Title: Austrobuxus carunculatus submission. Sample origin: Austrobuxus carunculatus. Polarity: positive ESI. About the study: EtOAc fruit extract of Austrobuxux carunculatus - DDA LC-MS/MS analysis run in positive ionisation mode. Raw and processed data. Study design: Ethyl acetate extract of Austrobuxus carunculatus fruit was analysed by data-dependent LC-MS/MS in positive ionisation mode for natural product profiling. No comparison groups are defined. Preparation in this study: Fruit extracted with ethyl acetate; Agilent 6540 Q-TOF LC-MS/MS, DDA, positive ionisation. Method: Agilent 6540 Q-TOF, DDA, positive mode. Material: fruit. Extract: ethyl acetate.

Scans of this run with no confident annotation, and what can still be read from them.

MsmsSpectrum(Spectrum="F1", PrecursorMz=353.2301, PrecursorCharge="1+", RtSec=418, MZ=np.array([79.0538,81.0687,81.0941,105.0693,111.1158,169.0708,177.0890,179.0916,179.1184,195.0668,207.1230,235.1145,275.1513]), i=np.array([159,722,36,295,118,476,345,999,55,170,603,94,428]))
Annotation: Small ions: 105.0693 C8H9+, 79.0538 C6H7+.

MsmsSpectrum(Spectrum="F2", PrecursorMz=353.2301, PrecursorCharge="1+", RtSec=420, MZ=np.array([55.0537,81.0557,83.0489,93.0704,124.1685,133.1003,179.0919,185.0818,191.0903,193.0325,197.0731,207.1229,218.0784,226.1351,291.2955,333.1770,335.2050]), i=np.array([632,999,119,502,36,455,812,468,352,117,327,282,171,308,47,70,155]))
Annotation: Small ions: 83.0489 C5H7O+, 55.0537 C4H7+.

MsmsSpectrum(Spectrum="F3", PrecursorMz=295.2270, PrecursorCharge="1+", RtSec=421, MZ=np.array([55.0189,55.0538,57.0359,57.0712,61.0082,67.0532,69.0700,79.0198,79.0536,81.0334,81.0705,91.0533,93.0717,95.0847,97.0668,105.0686,117.0679,119.0845]), i=np.array([172,999,108,154,71,110,271,183,111,220,125,179,222,185,181,104,81,155]), assignment=["","C4H7+","","","","C5H7+","C5H9+","","C6H7+","C5H5O+","C6H9+","C7H7+","","C7H11+","","","","C9H11+ loss of C9H20O3"])
Annotation: C18H31O3+; most likely C18H30O3 as [M+H]+. No structure assigned. This scan alone may not settle the call.

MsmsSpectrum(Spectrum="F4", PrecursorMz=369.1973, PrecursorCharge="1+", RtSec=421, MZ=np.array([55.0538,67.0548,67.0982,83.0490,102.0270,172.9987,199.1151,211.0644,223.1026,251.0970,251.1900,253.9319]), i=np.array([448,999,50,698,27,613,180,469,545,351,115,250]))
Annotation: Small ions: 83.0490 C5H7O+, 55.0538 C4H7+.

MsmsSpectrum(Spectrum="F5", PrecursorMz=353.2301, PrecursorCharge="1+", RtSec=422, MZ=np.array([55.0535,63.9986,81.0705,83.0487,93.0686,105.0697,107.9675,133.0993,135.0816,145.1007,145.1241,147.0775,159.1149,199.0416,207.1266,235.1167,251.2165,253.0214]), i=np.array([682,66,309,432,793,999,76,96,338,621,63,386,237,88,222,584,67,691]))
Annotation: Small ions: 145.1007 C11H13+, 105.0697 C8H9+, 83.0487 C5H7O+.

MsmsSpectrum(Spectrum="F6", PrecursorMz=295.2270, PrecursorCharge="1+", RtSec=422, MZ=np.array([55.0544,67.0533,69.0698,77.0386,79.0543,83.0500,83.0841,103.0542,105.0694,119.0857,120.9530,123.0107,131.0846,137.0959,145.0998,151.0068,151.0612,165.0561]), i=np.array([862,907,561,151,527,278,285,297,999,261,222,361,253,177,218,219,244,385]), assignment=["C4H7+","C5H7+","C5H9+","C6H5+","C6H7+","C5H7O+","","C8H7+ loss of C10H24O3","C8H9+ loss of C10H22O3","C9H11+ loss of C9H20O3","","","C10H11+ loss of C8H20O3","C9H13O+ loss of C9H18O2","","","",""])
Annotation: C18H31O3+; most likely C18H30O3 as [M+H]+. No structure assigned.

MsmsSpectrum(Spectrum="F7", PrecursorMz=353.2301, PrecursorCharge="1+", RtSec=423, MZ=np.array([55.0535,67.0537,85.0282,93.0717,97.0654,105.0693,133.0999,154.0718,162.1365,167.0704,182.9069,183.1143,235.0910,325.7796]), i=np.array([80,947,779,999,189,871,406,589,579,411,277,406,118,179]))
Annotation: Small ions: 105.0693 C8H9+, 85.0282 C4H5O2+, 67.0537 C5H7+.

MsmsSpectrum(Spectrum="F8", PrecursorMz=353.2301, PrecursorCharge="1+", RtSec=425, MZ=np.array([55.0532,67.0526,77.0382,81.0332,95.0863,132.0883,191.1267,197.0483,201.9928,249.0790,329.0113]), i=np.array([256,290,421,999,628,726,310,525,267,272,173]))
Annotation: Small ions: 81.0332 C5H5O+, 77.0382 C6H5+.

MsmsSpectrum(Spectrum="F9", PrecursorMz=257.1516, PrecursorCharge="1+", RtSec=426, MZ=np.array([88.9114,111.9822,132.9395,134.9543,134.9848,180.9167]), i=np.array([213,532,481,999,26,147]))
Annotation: Ion formula C15H22NaO2+; adduct and structure open. Another ion of the same compound would help confirm this. Much of the strong signal is not assigned to this ion.

MsmsSpectrum(Spectrum="F10", PrecursorMz=295.2270, PrecursorCharge="1+", RtSec=427, MZ=np.array([55.0172,55.0530,67.0541,79.0538,81.0709,83.0491,83.0850,85.0290,91.0548,93.0699,95.0853,119.0853,131.0848,133.0613,145.0981,208.8633,247.1511,275.0253]), i=np.array([770,517,999,69,256,213,875,239,392,123,65,294,264,195,182,129,447,61]), assignment=["C3H3O+","","C5H7+","C6H7+","","C5H7O+","C6H11+","C4H5O2+","C7H7+","C7H9+","C7H11+","C9H11+ loss of C9H20O3","C10H11+ loss of C8H20O3","","","","",""])
Annotation: Ion formula C18H31O3+; adduct and structure open.

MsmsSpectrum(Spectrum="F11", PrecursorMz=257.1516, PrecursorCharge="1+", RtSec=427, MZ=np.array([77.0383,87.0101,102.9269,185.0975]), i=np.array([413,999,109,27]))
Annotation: Ion formula C15H22NaO2+; adduct and structure open. Another ion of the same compound would help confirm this. Much of the strong signal is not assigned to this ion.

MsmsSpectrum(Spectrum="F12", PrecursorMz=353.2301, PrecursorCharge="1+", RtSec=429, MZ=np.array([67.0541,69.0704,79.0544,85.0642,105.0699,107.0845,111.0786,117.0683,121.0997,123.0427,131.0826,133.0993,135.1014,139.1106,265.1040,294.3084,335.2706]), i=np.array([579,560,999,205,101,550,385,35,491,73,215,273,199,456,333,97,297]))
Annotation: Small ions: 135.1014 C6H15O3+, 105.0699 C8H9+, 79.0544 C6H7+, 69.0704 C5H9+, 67.0541 C5H7+.

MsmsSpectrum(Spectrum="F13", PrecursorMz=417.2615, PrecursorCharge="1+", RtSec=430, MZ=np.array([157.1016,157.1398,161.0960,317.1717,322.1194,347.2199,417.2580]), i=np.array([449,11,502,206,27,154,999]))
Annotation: Small ions: 157.1016 C12H13+. Ranked ion formulas (unconfirmed): C23H38NaO5+ (score 0.20, explains 89%).

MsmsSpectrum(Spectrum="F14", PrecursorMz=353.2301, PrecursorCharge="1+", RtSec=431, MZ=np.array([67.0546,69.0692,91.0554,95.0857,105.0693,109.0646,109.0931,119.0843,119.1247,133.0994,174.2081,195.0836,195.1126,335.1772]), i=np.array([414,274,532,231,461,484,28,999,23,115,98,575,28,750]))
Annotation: Small ions: 109.0646 C7H9O+, 105.0693 C8H9+, 95.0857 C7H11+, 69.0692 C5H9+, 67.0546 C5H7+.

MsmsSpectrum(Spectrum="F15", PrecursorMz=293.2110, PrecursorCharge="1+", RtSec=431, MZ=np.array([65.0384,81.0673,83.0861,91.0543,93.0703,137.0950,149.0967,151.1521,244.1461,244.2320]), i=np.array([826,247,965,538,768,342,364,369,999,28]), assignment=["C5H5+","","C6H11+","C7H7+","C7H9+","C9H13O+ loss of C9H16O2","C10H13O+ loss of C8H16O2","","",""])
Annotation: Ion formula probably C18H29O3+.
Structure candidates for C18H28O3 [M+H]+, most likely first: etherolenic acid, CCC=CC=COC=CC=CCCCCCCCC(=O)O: 20% | colnelenic acid, CCC=CCC=CC=COC=CCCCCCCC(=O)O: 10% | ethyl 7-(4-propylphenoxy)heptanoate, CCCc1ccc(OCCCCCCC(=O)OCC)cc1: 4% | none of these: 66%

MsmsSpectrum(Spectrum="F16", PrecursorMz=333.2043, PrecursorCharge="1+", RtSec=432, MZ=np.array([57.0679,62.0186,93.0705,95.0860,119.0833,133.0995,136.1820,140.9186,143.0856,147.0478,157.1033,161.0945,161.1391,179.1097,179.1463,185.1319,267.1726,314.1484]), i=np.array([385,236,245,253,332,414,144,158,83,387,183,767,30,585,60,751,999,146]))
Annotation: Small ions: 143.0856 C11H11+, 95.0860 C7H11+.

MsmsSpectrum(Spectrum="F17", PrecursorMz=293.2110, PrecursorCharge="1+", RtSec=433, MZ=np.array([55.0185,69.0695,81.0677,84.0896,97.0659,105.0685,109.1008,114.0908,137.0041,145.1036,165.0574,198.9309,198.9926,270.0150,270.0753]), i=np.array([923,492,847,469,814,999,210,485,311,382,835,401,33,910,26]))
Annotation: Ion formula probably C18H29O3+. This scan alone may not settle the call. Much of the strong signal is not assigned to this ion.

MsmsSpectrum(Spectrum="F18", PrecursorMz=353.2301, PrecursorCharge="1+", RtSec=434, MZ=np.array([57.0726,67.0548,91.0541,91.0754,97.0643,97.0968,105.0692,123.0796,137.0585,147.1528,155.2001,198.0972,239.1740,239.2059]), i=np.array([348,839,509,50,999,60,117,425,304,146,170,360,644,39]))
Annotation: Small ions: 105.0692 C8H9+, 97.0643 C6H9O+, 91.0754 C4H11O2+, 91.0541 C7H7+.

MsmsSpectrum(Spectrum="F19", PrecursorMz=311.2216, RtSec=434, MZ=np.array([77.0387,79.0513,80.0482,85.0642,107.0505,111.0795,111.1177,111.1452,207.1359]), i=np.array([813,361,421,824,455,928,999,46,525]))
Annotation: Ion formula probably C18H31O4+.

MsmsSpectrum(Spectrum="F20", PrecursorMz=417.2615, PrecursorCharge="1+", RtSec=438, MZ=np.array([119.0830,127.0750,145.9087,293.1367,321.1735,357.2161,410.6661,417.2628]), i=np.array([999,399,468,663,812,34,108,551]), assignment=["","C7H11O2+","","C14H22NaO5+ loss of C9H16","","","","C23H38NaO5+ (precursor)"])
Annotation: Ion formula probably C23H38NaO5+.

MsmsSpectrum(Spectrum="F21", PrecursorMz=331.1519, PrecursorCharge="1+", RtSec=439, MZ=np.array([69.0691,98.9600,121.1013,123.0798,131.0840,161.0033,167.0379,174.1037,185.1306,271.1326,292.7270,318.0595]), i=np.array([527,81,539,100,193,473,451,999,106,554,21,117]), assignment=["C5H9+","","C9H13+","C8H11O+","","","","C12H14O+•","","C17H19O3+ loss of H5NaO2","",""])
Annotation: C17H24NaO5+; most likely C17H24O5 as [M+Na]+. No structure assigned.
Structure candidates for C17H24O5 [M+Na]+, most likely first: 15-decalonectrin, CC(=O)OC1CC2(C)C3(CO)CCC(C)=CC3OC1C21CO1: 17% | C=C1CCC(OC(C)=O)C2(C)CCC3C(C)C(=O)OC3C12O: 5% | none of these: 78%

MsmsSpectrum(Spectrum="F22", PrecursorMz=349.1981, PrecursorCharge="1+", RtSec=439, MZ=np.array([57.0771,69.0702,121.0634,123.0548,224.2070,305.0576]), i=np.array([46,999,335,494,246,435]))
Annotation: Small ions: 123.0548 C6H7N2O+, 69.0702 C5H9+.

MsmsSpectrum(Spectrum="F23", PrecursorMz=217.1582, PrecursorCharge="1+", RtSec=441, MZ=np.array([55.0541,67.0532,69.0696,78.9979,79.0537,90.9789,91.0560,91.0972,93.0675,105.8461,108.9280,109.1014,120.9902,129.0698,157.1032]), i=np.array([999,578,764,270,231,779,808,24,294,145,271,719,354,601,87]), assignment=["C4H7+ loss of C11H14O","C5H7+ loss of C10H14O","C5H9+ loss of C10H12O","","C6H7+ loss of C9H14O","","","","","","","C8H13+ loss of C7H8O","","C10H9+ loss of C5H12O",""])
Annotation: Ion formula probably C15H21O+.

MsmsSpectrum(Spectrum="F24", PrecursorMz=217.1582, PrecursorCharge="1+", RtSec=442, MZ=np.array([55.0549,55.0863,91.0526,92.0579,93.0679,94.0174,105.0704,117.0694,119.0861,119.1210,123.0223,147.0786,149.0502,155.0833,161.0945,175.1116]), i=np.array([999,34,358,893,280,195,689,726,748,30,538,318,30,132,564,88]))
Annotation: Ion formula C15H21O+; adduct and structure open.

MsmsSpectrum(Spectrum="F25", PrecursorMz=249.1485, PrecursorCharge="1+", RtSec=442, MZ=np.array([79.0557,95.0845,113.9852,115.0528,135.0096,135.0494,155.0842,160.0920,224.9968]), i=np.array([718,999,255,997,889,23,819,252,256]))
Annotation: Ion formula C15H21O3+; adduct and structure open. This scan alone may not settle the call.
